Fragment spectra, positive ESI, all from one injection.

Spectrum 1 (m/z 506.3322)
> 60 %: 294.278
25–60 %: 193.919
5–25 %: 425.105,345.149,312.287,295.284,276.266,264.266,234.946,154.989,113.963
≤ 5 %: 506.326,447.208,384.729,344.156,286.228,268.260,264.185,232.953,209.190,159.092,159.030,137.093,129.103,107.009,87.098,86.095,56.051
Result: Tentatively AAL toxin TB, CCC(C)C(O)C(CC(C)CCCCCCC(O)CC(O)CN)OC(=O)CC(CC(=O)O)C(=O)O or a related isomer (C25H47NO9, [M+H]+). Class: Carboxylic acids and derivatives.
Candidates for C25H47NO9 [M+H]+, with the chance of each: 10% AAL Toxin Tb2, CCC(C)C(OC(=O)CC(CC(=O)O)C(=O)O)C(O)CC(C)CCCCCCC(O)CC(O)CN | 9% AAL toxin TB, CCC(C)C(O)C(CC(C)CCCCCCC(O)CC(O)CN)OC(=O)CC(CC(=O)O)C(=O)O | 81% something else
Annotated peaks: 294.278 C19H36NO+ | 506.326 C25H48NO9+ precursor

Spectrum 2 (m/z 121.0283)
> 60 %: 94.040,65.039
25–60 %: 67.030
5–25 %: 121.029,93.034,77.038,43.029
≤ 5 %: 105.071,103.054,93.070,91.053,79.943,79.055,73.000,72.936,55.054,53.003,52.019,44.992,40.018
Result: Tentative composition C7H5O2+. This spectrum alone may not be enough to confirm it.

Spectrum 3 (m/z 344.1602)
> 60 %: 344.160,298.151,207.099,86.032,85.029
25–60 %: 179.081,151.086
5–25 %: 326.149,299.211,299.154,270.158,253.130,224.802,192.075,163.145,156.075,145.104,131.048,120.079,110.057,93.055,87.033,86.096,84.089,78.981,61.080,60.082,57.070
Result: Tentative composition C18H22N3O4+.

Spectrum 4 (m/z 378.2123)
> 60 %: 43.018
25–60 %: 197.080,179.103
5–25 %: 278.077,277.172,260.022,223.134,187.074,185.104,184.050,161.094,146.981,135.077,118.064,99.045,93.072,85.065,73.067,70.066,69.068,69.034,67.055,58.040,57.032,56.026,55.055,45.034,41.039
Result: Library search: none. No confident formula. By mass alone: 85.065 C5H9O+, 69.034 C4H5O+, 41.039 C3H5+.

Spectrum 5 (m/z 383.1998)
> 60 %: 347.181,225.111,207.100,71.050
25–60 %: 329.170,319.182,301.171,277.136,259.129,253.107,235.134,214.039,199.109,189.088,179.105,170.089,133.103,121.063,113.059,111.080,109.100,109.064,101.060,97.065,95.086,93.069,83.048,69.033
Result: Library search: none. No confident formula. By mass alone: 113.059 C6H9O2+, 111.080 C7H11O+, 101.060 C5H9O2+, 97.065 C6H9O+, 95.086 C7H11+, 93.069 C7H9+, 69.033 C4H5O+.

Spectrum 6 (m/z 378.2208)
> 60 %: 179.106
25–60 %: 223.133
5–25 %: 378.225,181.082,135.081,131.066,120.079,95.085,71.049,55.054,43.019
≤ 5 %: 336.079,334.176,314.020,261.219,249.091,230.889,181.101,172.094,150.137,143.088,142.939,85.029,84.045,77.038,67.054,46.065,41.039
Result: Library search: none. No confident formula. By mass alone: 95.085 C7H11+, 55.054 C4H7+.

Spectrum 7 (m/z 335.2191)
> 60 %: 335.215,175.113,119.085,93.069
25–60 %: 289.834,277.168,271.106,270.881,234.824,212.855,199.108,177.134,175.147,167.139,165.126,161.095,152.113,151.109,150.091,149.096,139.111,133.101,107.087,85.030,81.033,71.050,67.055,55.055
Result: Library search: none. No confident formula. By mass alone: 139.111 C9H15O+, 133.101 C10H13+, 119.085 C9H11+, 93.069 C7H9+, 81.033 C5H5O+, 67.055 C5H7+, 55.055 C4H7+.

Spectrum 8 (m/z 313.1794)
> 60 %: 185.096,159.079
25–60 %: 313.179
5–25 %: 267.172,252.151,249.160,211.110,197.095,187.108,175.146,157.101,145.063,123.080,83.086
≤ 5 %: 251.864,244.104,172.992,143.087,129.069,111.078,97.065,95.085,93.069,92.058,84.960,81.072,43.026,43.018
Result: Ion C20H25O3+, likely [M+H]+ of C20H24O3; structure open. Class: Prenol lipids.
Candidates, with the chance of each: 9% C=C(C)c1ccc2c(c1)C(=O)CC1C(C)(C(=O)O)CCCC21C as [M+H]+ (in silico) | 8% 15-Hydroxy-7-oxodehydroabietic acid, CC(C)(O)c1ccc2c(c1)C(=O)CC1C(C)(C(=O)O)CCCC21C as [M+H-H2O]+ | 83% something else
Annotated peaks: 43.018 C2H3O+ | 83.086 C6H11+ | 93.069 C7H9+ | 95.085 C7H11+ | 97.065 C6H9O+ | 123.080 C8H11O+ loss of C12H14O2 | 157.101 C12H13+ loss of C8H12O3 | 159.079 C11H11O+ loss of C9H14O2 | 185.096 C13H13O+ loss of C7H12O2 | 197.095 C14H13O+ loss of C6H12O2 | 313.179 C20H25O3+ precursor

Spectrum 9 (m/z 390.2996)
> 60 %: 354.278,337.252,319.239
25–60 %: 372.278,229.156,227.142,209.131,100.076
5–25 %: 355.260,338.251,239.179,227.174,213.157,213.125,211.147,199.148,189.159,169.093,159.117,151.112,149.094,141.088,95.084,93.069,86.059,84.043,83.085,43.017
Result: Composition C24H40NO3+; not identified further.

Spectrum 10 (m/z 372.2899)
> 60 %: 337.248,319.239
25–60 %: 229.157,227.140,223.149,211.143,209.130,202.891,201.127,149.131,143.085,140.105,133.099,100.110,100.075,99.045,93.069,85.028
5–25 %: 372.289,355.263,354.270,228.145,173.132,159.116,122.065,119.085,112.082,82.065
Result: Tentative composition C24H38NO2+. This ion alone may not settle the call.

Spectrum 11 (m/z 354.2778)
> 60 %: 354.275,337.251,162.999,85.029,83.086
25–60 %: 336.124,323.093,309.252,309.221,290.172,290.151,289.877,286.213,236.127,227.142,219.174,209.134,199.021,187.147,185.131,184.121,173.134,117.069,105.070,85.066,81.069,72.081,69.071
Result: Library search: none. No confident formula. Precursor loses NH3 to 337.251. By mass alone: 117.069 C9H9+, 105.070 C8H9+, 83.086 C6H11+, 72.081 C4H10N+.

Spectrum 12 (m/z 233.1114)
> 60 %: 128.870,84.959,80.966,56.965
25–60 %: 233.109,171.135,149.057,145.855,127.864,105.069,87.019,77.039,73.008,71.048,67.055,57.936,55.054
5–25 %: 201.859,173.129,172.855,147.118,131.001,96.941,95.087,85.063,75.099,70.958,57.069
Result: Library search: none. No confident formula. By mass alone: 105.069 C8H9+, 77.039 C6H5+, 67.055 C5H7+, 57.069 C4H9+, 55.054 C4H7+.

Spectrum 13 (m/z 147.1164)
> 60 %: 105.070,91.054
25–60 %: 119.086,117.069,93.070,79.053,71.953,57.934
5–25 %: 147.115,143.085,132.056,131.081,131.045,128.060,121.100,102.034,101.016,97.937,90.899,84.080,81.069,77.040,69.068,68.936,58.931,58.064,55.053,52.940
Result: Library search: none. No confident formula. Precursor loses C2H4 to 119.086, C3H6 to 105.070, C4H8 to 91.054, C5H8 to 79.053. By mass alone: 121.100 C9H13+, 119.086 C9H11+, 117.069 C9H9+, 105.070 C8H9+, 93.070 C7H9+, 91.054 C7H7+. Possible markers: 91.054 (benzyl or tropylium).

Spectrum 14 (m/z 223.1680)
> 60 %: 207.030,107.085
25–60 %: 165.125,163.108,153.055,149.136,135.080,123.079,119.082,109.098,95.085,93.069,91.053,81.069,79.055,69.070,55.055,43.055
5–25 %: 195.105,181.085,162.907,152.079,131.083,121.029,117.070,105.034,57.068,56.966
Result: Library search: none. No confident formula. By mass alone: 107.085 C8H11+, 95.085 C7H11+, 93.069 C7H9+, 81.069 C6H9+, 69.070 C5H9+.

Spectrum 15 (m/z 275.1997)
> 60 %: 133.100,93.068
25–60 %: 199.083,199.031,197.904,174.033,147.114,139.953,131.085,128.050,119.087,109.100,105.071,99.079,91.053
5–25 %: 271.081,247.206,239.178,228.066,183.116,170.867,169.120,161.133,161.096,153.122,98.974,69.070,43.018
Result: Composition C18H27O2+; not identified further. Some main peaks are unassigned, so the spectrum may be mixed.

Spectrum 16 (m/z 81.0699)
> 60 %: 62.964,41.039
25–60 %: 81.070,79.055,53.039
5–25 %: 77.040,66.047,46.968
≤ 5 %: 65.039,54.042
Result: Composition C6H9+; not identified further. May be an in-source fragment.

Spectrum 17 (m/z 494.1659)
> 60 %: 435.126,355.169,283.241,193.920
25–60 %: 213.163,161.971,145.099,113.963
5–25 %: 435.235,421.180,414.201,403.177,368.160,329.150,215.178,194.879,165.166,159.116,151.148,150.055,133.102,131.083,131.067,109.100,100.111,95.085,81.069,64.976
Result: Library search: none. No confident formula. Precursor loses HPO3 to 414.201. By mass alone: 151.148 C11H19+, 109.100 C8H13+, 95.085 C7H11+.

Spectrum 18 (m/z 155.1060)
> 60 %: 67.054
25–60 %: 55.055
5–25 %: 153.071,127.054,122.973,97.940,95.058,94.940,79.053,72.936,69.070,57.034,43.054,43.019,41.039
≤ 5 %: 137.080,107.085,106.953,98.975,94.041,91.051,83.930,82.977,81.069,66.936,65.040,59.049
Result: Tentative composition C9H15O2+. This spectrum alone may not be enough to confirm it.
Annotated peaks: 41.039 C3H5+ loss of C6H10O2 | 43.054 C3H7+ loss of C6H8O2 | 55.055 C4H7+ loss of C5H8O2 | 57.034 C3H5O+ loss of C6H10O | 67.054 C5H7+ loss of C4H8O2 | 69.070 C5H9+ loss of C4H6O2 | 107.085 C8H11+ loss of CH4O2

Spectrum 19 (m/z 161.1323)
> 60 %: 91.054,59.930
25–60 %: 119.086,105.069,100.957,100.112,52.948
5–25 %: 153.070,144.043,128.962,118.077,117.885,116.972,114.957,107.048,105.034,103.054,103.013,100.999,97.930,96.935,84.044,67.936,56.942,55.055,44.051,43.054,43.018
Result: Tentative composition C12H17+. Some main peaks are unassigned, so the spectrum may be mixed.

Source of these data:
Organism or sample type: Homo sapiens
Acquired on: 6545 Q-TOF LC/MS
Study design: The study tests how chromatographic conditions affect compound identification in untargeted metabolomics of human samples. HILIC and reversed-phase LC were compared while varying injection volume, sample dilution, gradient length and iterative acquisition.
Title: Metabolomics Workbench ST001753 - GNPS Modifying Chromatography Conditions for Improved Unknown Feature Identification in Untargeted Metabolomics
